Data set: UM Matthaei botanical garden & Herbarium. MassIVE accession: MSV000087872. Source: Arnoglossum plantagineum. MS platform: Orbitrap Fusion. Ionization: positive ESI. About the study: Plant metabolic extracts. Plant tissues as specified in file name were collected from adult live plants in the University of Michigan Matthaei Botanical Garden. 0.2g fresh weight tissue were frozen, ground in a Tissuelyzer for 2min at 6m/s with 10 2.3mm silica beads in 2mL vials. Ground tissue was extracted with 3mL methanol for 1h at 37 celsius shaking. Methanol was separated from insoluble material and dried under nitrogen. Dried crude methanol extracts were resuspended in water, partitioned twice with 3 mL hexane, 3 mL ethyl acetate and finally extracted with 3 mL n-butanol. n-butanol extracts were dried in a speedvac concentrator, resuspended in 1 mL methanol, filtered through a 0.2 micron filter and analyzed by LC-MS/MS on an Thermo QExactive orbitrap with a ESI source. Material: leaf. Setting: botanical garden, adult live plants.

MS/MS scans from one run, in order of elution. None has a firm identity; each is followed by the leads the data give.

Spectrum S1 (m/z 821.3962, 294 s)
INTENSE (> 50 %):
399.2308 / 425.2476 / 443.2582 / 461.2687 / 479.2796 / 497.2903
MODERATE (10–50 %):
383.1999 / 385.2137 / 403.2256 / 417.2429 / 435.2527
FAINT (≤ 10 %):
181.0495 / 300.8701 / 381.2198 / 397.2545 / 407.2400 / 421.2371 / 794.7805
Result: Likely formula C42H60O16 ([M+H]+, ion C42H61O16+).
Annotated peaks: m/z 497.2903 C30H41O6+; m/z 479.2796 C30H39O5+; m/z 461.2687 C30H37O4+; m/z 443.2582 C30H35O3+; m/z 435.2527 C28H35O4+; m/z 425.2476 C30H33O2+; m/z 421.2371 C27H33O4+; m/z 417.2429 C28H33O3+; m/z 403.2256 C27H31O3+; m/z 399.2308 C28H31O2+; m/z 397.2545 C29H33O+; m/z 383.1999 C27H27O2+; m/z 381.2198 C28H29O+; m/z 181.0495 C9H9O4+

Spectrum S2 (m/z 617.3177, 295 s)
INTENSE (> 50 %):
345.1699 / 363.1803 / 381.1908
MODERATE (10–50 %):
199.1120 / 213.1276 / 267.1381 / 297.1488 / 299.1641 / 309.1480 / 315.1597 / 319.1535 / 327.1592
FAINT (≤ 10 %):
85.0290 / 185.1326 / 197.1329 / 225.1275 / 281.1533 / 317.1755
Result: Tentative composition C30H49O13+.
Annotated peaks: m/z 381.1908 C20H29O7+; m/z 363.1803 C20H27O6+; m/z 327.1592 C20H23O4+; m/z 319.1535 C18H23O5+; m/z 317.1755 C19H25O4+; m/z 315.1597 C19H23O4+; m/z 309.1480 C20H21O3+; m/z 299.1641 C19H23O3+; m/z 297.1488 C19H21O3+; m/z 281.1533 C19H21O2+; m/z 267.1381 C18H19O2+; m/z 225.1275 C16H17O+; m/z 213.1276 C15H17O+; m/z 199.1120 C14H15O+; m/z 197.1329 C15H17+; m/z 185.1326 C14H17+; m/z 85.0290 C4H5O2+

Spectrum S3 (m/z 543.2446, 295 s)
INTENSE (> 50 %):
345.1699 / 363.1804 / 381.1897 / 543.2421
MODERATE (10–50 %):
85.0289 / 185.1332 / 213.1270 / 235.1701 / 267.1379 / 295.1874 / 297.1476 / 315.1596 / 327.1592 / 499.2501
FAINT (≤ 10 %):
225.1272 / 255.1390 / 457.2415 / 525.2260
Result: Likely formula C26H38O12 ([M+H]+, ion C26H39O12+). Likely class: Prenol lipids.
Annotated peaks: m/z 543.2421 precursor; m/z 457.2415 C23H37O9+ (C3H2O3 lost); m/z 381.1897 C20H29O7+ (C6H10O5 lost); m/z 363.1804 C20H27O6+ (C6H12O6 lost); m/z 345.1699 C20H25O5+ (C6H14O7 lost); m/z 315.1596 C19H23O4+; m/z 297.1476 C19H21O3+; m/z 267.1379 C18H19O2+; m/z 255.1390 C17H19O2+; m/z 235.1701 C15H23O2+; m/z 225.1272 C16H17O+; m/z 213.1270 C15H17O+; m/z 185.1332 C14H17+; m/z 85.0289 C4H5O2+

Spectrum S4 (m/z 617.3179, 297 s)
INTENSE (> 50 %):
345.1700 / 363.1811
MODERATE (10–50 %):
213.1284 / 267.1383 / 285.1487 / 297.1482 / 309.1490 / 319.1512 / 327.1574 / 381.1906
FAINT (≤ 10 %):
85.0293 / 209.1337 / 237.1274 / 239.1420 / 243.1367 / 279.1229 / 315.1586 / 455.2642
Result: Tentative composition C30H49O13+.
Annotated peaks: m/z 455.2642 C24H39O8+ (C6H10O5 lost); m/z 381.1906 C20H29O7+; m/z 363.1811 C20H27O6+; m/z 315.1586 C19H23O4+; m/z 309.1490 C20H21O3+; m/z 297.1482 C19H21O3+; m/z 285.1487 C18H21O3+; m/z 279.1229 C15H19O5+; m/z 267.1383 C18H19O2+; m/z 237.1274 C17H17O+; m/z 213.1284 C15H17O+; m/z 209.1337 C16H17+; m/z 85.0293 C4H5O2+

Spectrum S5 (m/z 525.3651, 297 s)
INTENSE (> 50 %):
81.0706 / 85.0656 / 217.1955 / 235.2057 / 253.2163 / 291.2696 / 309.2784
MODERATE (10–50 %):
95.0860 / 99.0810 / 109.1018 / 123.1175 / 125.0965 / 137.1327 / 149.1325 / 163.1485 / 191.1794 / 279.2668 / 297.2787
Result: Tentative composition C30H50N2NaO4+. This ion alone may not settle the call.
Annotated peaks: m/z 297.2787 C19H37O2+; m/z 291.2696 C20H35O+; m/z 279.2668 C17H36NaO+; m/z 253.2163 C16H29O2+; m/z 235.2057 C16H27O+; m/z 217.1955 C16H25+; m/z 191.1794 C14H23+; m/z 163.1485 C12H19+; m/z 149.1325 C11H17+; m/z 137.1327 C10H17+; m/z 125.0965 C8H13O+; m/z 123.1175 C9H15+; m/z 109.1018 C8H13+; m/z 99.0810 C6H11O+; m/z 95.0860 C7H11+; m/z 85.0656 C5H9O+; m/z 81.0706 C6H9+

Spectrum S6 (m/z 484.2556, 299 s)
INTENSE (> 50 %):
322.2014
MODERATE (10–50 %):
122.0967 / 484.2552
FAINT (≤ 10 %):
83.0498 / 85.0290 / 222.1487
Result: Likely formula C24H37NO9 ([M+H]+, ion C24H38NO9+).
Annotated peaks: m/z 484.2552 precursor; m/z 322.2014 C18H28NO4+ (C6H10O5 lost); m/z 222.1487 C13H20NO2+; m/z 122.0967 C8H12N+

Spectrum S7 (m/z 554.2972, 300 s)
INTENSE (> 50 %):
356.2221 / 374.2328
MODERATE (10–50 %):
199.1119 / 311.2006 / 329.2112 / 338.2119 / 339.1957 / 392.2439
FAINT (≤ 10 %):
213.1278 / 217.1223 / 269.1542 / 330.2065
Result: Tentative composition C28H44NO10+.
Annotated peaks: m/z 392.2439 C22H34NO5+ (C6H10O5 lost); m/z 374.2328 C22H32NO4+ (C6H12O6 lost); m/z 356.2221 C22H30NO3+ (C6H14O7 lost); m/z 330.2065 C20H28NO3+; m/z 329.2112 C21H29O3+; m/z 311.2006 C21H27O2+; m/z 269.1542 C18H21O2+; m/z 213.1278 C15H17O+; m/z 199.1119 C14H15O+

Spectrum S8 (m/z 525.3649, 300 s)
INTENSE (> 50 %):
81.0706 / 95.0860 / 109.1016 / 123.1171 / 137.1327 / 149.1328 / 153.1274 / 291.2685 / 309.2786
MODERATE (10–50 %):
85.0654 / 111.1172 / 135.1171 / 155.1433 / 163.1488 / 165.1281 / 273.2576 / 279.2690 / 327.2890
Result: Tentative formulas, best first: C27H49N4O6+ (score 0.19, explains 100%). Small ions: 165.1281 C11H17O+, 163.1488 C12H19+, 155.1433 C10H19O+, 149.1328 C11H17+, 137.1327 C10H17+, 135.1171 C10H15+, 123.1171 C9H15+, 111.1172 C8H15+, 109.1016 C8H13+, 95.0860 C7H11+, 85.0654 C5H9O+, 81.0706 C6H9+.

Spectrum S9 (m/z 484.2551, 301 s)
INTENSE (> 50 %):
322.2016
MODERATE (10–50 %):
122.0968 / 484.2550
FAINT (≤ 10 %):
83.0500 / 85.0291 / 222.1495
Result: Likely formula C24H37NO9 ([M+H]+, ion C24H38NO9+).
Annotated peaks: m/z 484.2550 precursor; m/z 322.2016 C18H28NO4+ (C6H10O5 lost); m/z 222.1495 C13H20NO2+; m/z 122.0968 C8H12N+; m/z 85.0291 C4H5O2+

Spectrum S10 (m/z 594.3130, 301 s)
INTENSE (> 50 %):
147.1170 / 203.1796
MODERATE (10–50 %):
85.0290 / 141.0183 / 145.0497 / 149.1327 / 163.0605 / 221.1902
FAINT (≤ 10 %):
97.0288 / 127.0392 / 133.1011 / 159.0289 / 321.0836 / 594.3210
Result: Tentative composition C27H48NO13+.
Annotated peaks: m/z 221.1902 C15H25O+; m/z 203.1796 C15H23+; m/z 163.0605 C6H11O5+; m/z 159.0289 C6H7O5+; m/z 149.1327 C11H17+; m/z 147.1170 C11H15+; m/z 145.0497 C6H9O4+; m/z 141.0183 C6H5O4+; m/z 133.1011 C10H13+; m/z 127.0392 C6H7O3+; m/z 97.0288 C5H5O2+; m/z 85.0290 C4H5O2+

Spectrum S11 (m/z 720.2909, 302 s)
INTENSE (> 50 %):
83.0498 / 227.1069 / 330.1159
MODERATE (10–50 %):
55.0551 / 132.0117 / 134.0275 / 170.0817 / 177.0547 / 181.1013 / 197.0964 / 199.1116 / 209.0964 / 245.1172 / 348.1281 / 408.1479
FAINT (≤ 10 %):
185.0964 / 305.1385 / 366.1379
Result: Small ions: 170.0817 C8H12NO3+, 83.0498 C5H7O+.

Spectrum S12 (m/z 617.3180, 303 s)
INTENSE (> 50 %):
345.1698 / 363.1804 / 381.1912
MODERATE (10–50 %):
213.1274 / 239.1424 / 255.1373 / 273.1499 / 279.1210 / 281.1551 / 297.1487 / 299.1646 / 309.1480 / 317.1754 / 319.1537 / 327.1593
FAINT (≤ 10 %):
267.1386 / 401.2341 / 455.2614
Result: Tentative composition C30H49O13+.
Annotated peaks: m/z 381.1912 C20H29O7+; m/z 363.1804 C20H27O6+; m/z 327.1593 C20H23O4+; m/z 319.1537 C18H23O5+; m/z 317.1754 C19H25O4+; m/z 309.1480 C20H21O3+; m/z 299.1646 C19H23O3+; m/z 297.1487 C19H21O3+; m/z 281.1551 C19H21O2+; m/z 273.1499 C17H21O3+; m/z 267.1386 C18H19O2+; m/z 255.1373 C17H19O2+; m/z 239.1424 C17H19O+; m/z 213.1274 C15H17O+

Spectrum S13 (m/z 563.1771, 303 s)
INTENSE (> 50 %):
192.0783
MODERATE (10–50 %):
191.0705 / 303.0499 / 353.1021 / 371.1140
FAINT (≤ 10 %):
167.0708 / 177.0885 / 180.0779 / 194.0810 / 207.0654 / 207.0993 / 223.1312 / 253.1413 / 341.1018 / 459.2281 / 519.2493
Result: Likely formula C27H30O13 ([M+H]+, ion C27H31O13+).
Annotated peaks: m/z 371.1140 C20H19O7+ (C7H12O6 lost); m/z 353.1021 C20H17O6+; m/z 341.1018 C19H17O6+; m/z 303.0499 C15H11O7+; m/z 207.0654 C11H11O4+; m/z 192.0783 C11H12O3+•; m/z 191.0705 C11H11O3+; m/z 167.0708 C9H11O3+

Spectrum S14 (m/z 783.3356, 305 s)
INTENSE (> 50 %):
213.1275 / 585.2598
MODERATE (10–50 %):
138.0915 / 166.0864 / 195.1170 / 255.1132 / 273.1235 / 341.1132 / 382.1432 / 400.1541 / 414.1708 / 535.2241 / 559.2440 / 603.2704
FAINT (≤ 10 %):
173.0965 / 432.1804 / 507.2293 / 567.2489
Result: Precursor loses C6H12O6 to 603.2704. Small ions: 138.0915 C8H12NO+.

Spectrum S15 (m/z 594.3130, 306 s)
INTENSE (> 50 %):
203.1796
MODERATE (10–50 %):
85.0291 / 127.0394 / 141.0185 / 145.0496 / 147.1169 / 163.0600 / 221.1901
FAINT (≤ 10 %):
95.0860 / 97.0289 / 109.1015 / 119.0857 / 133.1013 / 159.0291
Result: Tentative composition C27H48NO13+.
Annotated peaks: m/z 221.1901 C15H25O+; m/z 203.1796 C15H23+; m/z 163.0600 C6H11O5+; m/z 159.0291 C6H7O5+; m/z 147.1169 C11H15+; m/z 145.0496 C6H9O4+; m/z 141.0185 C6H5O4+; m/z 127.0394 C6H7O3+; m/z 109.1015 C8H13+; m/z 97.0289 C5H5O2+; m/z 95.0860 C7H11+; m/z 85.0291 C4H5O2+

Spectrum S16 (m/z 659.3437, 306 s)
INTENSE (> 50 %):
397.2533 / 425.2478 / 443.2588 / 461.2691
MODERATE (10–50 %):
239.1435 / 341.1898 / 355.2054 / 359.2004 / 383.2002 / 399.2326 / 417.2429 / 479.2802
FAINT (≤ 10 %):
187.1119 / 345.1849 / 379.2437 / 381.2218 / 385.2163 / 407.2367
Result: Tentative formulas, best first: C37H47N4O7+ (score 0.15, explains 100%). Precursor loses C6H12O6 to 479.2802.

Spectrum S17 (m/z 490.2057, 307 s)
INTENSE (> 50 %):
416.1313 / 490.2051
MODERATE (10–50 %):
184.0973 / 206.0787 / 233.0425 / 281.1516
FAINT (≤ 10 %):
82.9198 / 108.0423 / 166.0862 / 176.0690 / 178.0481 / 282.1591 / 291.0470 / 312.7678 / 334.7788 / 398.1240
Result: Tentative composition C23H33NNaO9+. This ion alone may not settle the call.
Annotated peaks: m/z 490.2051 precursor; m/z 416.1313 C19H23NNaO8+ (C4H10O lost); m/z 291.0470 C12H12NaO7+ (C11H21NO2 lost); m/z 281.1516 C17H22NaO2+; m/z 233.0425 C10H10NaO5+; m/z 206.0787 C9H13NNaO3+; m/z 184.0973 C9H14NO3+; m/z 178.0481 C7H9NNaO3+; m/z 176.0690 C8H11NNaO2+; m/z 166.0862 C9H12NO2+; m/z 108.0423 C4H7NNaO+

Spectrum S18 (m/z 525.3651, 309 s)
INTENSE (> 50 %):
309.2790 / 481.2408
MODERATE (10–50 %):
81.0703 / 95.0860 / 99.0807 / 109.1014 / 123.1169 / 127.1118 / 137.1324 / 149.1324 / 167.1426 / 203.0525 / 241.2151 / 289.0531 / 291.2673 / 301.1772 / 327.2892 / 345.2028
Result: Tentative composition C30H50N2NaO4+. This ion alone may not settle the call.
Annotated peaks: m/z 345.2028 C19H30NaO4+ (C11H20N2 lost); m/z 327.2892 C20H39O3+ (C10H11N2NaO lost); m/z 309.2790 C20H37O2+; m/z 301.1772 C17H26NaO3+; m/z 167.1426 C11H19O+; m/z 149.1324 C11H17+; m/z 137.1324 C10H17+; m/z 127.1118 C8H15O+; m/z 123.1169 C9H15+; m/z 109.1014 C8H13+; m/z 99.0807 C6H11O+; m/z 95.0860 C7H11+; m/z 81.0703 C6H9+

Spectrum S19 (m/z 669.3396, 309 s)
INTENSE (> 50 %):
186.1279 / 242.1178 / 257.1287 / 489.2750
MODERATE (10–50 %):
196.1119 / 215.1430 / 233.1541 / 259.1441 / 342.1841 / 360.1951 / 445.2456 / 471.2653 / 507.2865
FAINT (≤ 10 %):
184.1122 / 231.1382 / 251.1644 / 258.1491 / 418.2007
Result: Tentative composition C42H45N4O4+. This scan alone may not settle the call.
Annotated peaks: m/z 507.2865 C33H37N3O2+•; m/z 489.2750 C30H37N2O4+ (C12H8N2 lost); m/z 471.2653 C30H35N2O3+ (C12H10N2O lost); m/z 418.2007 C26H28NO4+; m/z 360.1951 C24H26NO2+; m/z 259.1441 C15H19N2O2+; m/z 258.1491 C16H20NO2+; m/z 257.1287 C15H17N2O2+; m/z 251.1644 C15H23O3+; m/z 242.1178 C15H16NO2+; m/z 233.1541 C15H21O2+; m/z 231.1382 C15H19O2+; m/z 215.1430 C15H19O+; m/z 196.1119 C14H14N+; m/z 186.1279 C13H16N+; m/z 184.1122 C13H14N+

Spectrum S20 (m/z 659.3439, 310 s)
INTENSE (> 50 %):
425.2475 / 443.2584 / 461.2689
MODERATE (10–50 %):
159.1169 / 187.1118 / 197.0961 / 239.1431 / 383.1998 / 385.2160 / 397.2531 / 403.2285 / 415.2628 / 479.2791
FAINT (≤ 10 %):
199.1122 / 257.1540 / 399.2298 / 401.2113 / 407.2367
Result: Tentative formulas, best first: C40H48N2NaO5+ (score 0.16, explains 100%). Precursor loses C6H12O6 to 479.2791. Small ions: 159.1169 C12H15+.

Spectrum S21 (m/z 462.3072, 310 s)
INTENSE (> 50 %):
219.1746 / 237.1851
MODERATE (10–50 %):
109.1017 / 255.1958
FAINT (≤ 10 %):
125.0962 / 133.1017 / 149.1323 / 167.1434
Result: Likely formula C23H40O8 ([M+NH4]+, ion C23H44NO8+). This scan alone may not settle the call.
Annotated peaks: m/z 255.1958 C15H27O3+; m/z 237.1851 C15H25O2+; m/z 219.1746 C15H23O+; m/z 167.1434 C11H19O+; m/z 149.1323 C11H17+; m/z 133.1017 C10H13+; m/z 109.1017 C8H13+

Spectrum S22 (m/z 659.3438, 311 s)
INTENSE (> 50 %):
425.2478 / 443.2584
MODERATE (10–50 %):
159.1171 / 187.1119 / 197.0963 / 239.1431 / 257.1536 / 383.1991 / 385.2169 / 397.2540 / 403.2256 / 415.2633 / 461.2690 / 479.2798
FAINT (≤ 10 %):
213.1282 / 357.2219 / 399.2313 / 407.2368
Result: Tentative formulas, best first: C40H48N2NaO5+ (score 0.16, explains 100%). Precursor loses C6H12O6 to 479.2798. Small ions: 159.1171 C12H15+.

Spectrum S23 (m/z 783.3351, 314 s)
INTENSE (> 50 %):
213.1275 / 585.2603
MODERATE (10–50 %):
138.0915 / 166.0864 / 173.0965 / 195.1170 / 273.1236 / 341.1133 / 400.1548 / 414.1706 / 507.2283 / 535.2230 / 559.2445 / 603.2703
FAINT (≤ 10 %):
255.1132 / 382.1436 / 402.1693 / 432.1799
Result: Precursor loses C6H12O6 to 603.2703. Small ions: 138.0915 C8H12NO+.

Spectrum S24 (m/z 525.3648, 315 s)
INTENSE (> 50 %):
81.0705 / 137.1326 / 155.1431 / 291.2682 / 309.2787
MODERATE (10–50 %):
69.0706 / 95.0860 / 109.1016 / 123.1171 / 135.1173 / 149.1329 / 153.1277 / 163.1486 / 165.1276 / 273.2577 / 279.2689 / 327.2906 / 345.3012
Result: Tentative formulas, best first: C27H49N4O6+ (score 0.21, explains 100%). Precursor loses C6H12O6 to 345.3012. Small ions: 165.1276 C11H17O+, 163.1486 C12H19+, 153.1277 C10H17O+, 149.1329 C11H17+, 137.1326 C10H17+, 135.1173 C10H15+, 123.1171 C9H15+, 109.1016 C8H13+, 95.0860 C7H11+, 81.0705 C6H9+, 69.0706 C5H9+.

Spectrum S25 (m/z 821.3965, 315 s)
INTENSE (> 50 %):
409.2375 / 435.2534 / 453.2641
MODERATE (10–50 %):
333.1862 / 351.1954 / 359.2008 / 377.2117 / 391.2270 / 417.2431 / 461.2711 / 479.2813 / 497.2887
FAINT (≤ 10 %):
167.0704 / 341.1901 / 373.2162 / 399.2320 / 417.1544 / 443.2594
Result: Tentative composition C42H61O16+. This scan alone may not settle the call.
Annotated peaks: m/z 497.2887 C30H41O6+; m/z 479.2813 C30H39O5+; m/z 461.2711 C30H37O4+; m/z 453.2641 C28H37O5+; m/z 443.2594 C30H35O3+; m/z 435.2534 C28H35O4+; m/z 417.2431 C28H33O3+; m/z 417.1544 C22H25O8+; m/z 409.2375 C26H33O4+; m/z 399.2320 C28H31O2+; m/z 391.2270 C26H31O3+; m/z 377.2117 C25H29O3+; m/z 373.2162 C26H29O2+; m/z 359.2008 C25H27O2+; m/z 351.1954 C23H27O3+; m/z 341.1901 C25H25O+; m/z 333.1862 C23H25O2+; m/z 167.0704 C9H11O3+
